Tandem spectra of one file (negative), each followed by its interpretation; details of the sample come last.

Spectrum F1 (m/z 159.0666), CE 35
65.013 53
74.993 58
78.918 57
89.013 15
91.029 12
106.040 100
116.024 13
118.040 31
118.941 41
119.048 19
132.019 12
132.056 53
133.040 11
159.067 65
Tentative composition C8H7N4-. A better scan would help confirm this. tR 1393 s.
Fragment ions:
  159.067 C8H7N4- (precursor)
  132.056 C7H6N3- (HCN lost)
  119.048 C6H5N3-•
  118.040 C6H4N3- (C2H3N lost)
  106.040 C5H4N3- (C3H3N lost)
  91.029 C5H3N2- (C3H4N2 lost)
  65.013 C3HN2- (C5H6N2 lost)

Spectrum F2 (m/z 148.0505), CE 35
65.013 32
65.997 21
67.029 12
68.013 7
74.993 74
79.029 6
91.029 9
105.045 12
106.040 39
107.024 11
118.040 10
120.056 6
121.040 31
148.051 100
Mass differences fit HCN to 121.040, CH2O to 118.040, C2H2O to 106.040, HNCO to 105.045. By mass alone: 120.056 C6H6N3-, 118.040 C6H4N3-, 106.040 C5H4N3-, 105.045 C6H5N2-, 91.029 C5H3N2-, 79.029 C4H3N2-, 68.013 C3H2NO-, 67.029 C3H3N2-. Formula: undetermined. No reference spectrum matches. tR 1391 s.

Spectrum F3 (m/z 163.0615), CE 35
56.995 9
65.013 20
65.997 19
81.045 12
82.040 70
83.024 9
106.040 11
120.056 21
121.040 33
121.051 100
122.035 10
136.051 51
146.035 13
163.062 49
Tentative composition C7H7N4O-. The call may need more than this one scan. tR 1397 s.
Fragment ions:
  163.062 C7H7N4O- (precursor)
  146.035 C7H4N3O- (NH3 lost)
  136.051 C6H6N3O- (HCN lost)
  122.035 C5H4N3O- (C2H3N lost)
  121.051 C5H5N4- (C2H2O lost)
  121.040 C6H5N2O- (CH2N2 lost)
  120.056 C6H6N3- (HNCO lost)
  106.040 C5H4N3- (C2H3NO lost)
  83.024 C3H3N2O- (C4H4N2 lost)
  82.040 C3H4N3- (C4H3NO lost)
  81.045 C4H5N2- (C3H2N2O lost)
  65.997 C3NO- (C4H7N3 lost)
  65.013 C3HN2- (C4H6N2O lost)

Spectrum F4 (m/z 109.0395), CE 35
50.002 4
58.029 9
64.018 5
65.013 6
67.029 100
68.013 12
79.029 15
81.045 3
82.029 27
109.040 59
Mass differences fit HCN to 82.029, CH2O to 79.029, C2H2O to 67.029. By mass alone: 82.029 C4H4NO-, 79.029 C4H3N2-, 68.013 C3H2NO-, 67.029 C3H3N2-, 64.018 C4H2N-. Formula: undetermined. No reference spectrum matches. tR 1392 s.

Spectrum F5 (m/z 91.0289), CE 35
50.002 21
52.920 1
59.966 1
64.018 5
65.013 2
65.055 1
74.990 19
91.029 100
By mass alone: 64.018 C4H2N-. Formula: undetermined. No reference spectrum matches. The spectrum may be mixed. tR 1395 s.

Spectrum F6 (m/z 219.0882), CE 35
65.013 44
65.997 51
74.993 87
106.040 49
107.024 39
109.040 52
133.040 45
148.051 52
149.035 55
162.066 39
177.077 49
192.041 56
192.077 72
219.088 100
Tentative composition C10H11N4O2-. Another ion of the same compound would help confirm this. tR 1398 s.
Fragment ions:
  219.088 C10H11N4O2- (precursor)
  177.077 C8H9N4O- (C2H2O lost)
  162.066 C8H8N3O- (C2H3NO lost)
  149.035 C7H5N2O2- (C3H6N2 lost)
  148.051 C7H6N3O- (C3H5NO lost)
  133.040 C7H5N2O- (C3H6N2O lost)
  109.040 C5H5N2O-
  107.024 C5H3N2O-
  106.040 C5H4N3-
  65.997 C3NO-
  65.013 C3HN2-

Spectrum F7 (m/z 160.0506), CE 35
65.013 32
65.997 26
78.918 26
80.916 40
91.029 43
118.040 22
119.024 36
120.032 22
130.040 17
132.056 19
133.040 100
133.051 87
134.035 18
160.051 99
Mass differences fit HCN to 133.040, CO to 132.056, CH2O to 130.040, C2H2O to 118.040. By mass alone: 132.056 C7H6N3-, 130.040 C7H4N3-, 118.040 C6H4N3-, 91.029 C5H3N2-. Formula: undetermined. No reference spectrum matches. tR 1390 s.

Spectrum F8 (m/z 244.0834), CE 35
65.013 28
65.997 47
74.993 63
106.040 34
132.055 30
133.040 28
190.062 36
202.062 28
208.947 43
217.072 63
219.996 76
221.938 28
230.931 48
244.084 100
By mass alone: 132.055 C7H6N3-, 106.040 C5H4N3-. Formula: undetermined. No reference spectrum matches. tR 1395 s.

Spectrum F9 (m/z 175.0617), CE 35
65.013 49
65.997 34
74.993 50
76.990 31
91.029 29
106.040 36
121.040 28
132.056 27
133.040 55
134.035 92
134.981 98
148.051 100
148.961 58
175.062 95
Mass differences fit HCN to 148.051, HNCO to 132.056. By mass alone: 106.040 C5H4N3-, 91.029 C5H3N2-. Formula: undetermined. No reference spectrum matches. tR 1391 s.

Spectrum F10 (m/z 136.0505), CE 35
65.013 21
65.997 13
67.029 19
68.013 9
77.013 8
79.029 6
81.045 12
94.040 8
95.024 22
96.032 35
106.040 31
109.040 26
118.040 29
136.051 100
Mass differences fit H2O to 118.040, HCN to 109.040, CH2O to 106.040, C2H2O to 94.040. By mass alone: 118.040 C6H4N3-, 109.040 C5H5N2O-, 106.040 C5H4N3-, 95.024 C4H3N2O-, 94.040 C4H4N3-, 81.045 C4H5N2-, 79.029 C4H3N2-, 68.013 C3H2NO-, 67.029 C3H3N2-. Formula: undetermined. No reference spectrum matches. tR 1395 s.

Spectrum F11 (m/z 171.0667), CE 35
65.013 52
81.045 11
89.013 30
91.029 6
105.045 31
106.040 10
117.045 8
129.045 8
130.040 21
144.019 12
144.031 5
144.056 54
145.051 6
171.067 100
Tentative composition C9H7N4-. The call may need more than this one scan. tR 1395 s.
Ranked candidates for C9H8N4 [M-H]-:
  2-(2-phenylhydrazinyl)propanedinitrile, N#CC(C#N)NNc1ccccc1: 14%
  CC(CC(C#N)C#N)C(C#N)C#N (in silico): 5%
  2-ethylpropane-1,1,3,3-tetracarbonitrile, CCC(C(C#N)C#N)C(C#N)C#N: 4%
  something else: 77%
Fragment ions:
  171.067 C9H7N4- (precursor)
  145.051 C7H5N4- (C2H2 lost)
  144.056 C8H6N3- (HCN lost)
  130.040 C7H4N3- (C2H3N lost)
  129.045 C8H5N2- (CH2N2 lost)
  117.045 C7H5N2- (C2H2N2 lost)
  106.040 C5H4N3- (C4H3N lost)
  105.045 C6H5N2- (C3H2N2 lost)
  91.029 C5H3N2- (C4H4N2 lost)
  65.013 C3HN2-

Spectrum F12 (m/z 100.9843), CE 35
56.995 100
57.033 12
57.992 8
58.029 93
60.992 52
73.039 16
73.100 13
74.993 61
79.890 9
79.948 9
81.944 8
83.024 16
Mass differences fit CO2 to 56.995. Formula: undetermined. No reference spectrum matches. tR 1392 s.

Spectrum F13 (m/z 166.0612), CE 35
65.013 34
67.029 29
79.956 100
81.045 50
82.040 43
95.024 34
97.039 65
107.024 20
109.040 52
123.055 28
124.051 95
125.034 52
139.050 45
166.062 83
Mass differences fit HCN to 139.050, C2H2O to 124.051, HNCO to 123.055. By mass alone: 139.050 C6H7N2O2-, 125.034 C5H5N2O2-, 124.051 C5H6N3O-, 123.055 C6H7N2O-, 109.040 C5H5N2O-, 97.039 C4H5N2O-, 95.024 C4H3N2O-, 82.040 C3H4N3-, 81.045 C4H5N2-, 67.029 C3H3N2-. Formula: undetermined. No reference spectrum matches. tR 1393 s.

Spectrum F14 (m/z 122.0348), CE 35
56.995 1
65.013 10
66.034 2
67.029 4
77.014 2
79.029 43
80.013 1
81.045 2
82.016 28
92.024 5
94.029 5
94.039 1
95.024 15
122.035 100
Mass differences fit HCN to 95.024, CH2O to 92.024, HNCO to 79.029. By mass alone: 95.024 C4H3N2O-, 92.024 C4H2N3-, 79.029 C4H3N2-, 67.029 C3H3N2-, 66.034 C4H4N-. Formula: undetermined. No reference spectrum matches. tR 1391 s.

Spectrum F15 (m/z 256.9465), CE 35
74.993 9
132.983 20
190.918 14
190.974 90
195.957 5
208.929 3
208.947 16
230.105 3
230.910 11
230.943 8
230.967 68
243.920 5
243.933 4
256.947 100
Likely inorganic or metal-containing ion. tR 1390 s.

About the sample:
Acquired on: Q Exactive
Preparation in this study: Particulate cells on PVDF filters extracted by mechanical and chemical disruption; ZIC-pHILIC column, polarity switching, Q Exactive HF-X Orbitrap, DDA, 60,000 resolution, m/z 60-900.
This injection: setting: Puget Sound seawater, 8 m depth, summer; latitude and longitude as deposited: 48.15 N, 123.01 W; material: marine particulate matter on filter; method: HILIC negative mode DDA; dose: 90 nM; treatment: 13C7,15N-labelled homarine; time: 48 hours
Dataset: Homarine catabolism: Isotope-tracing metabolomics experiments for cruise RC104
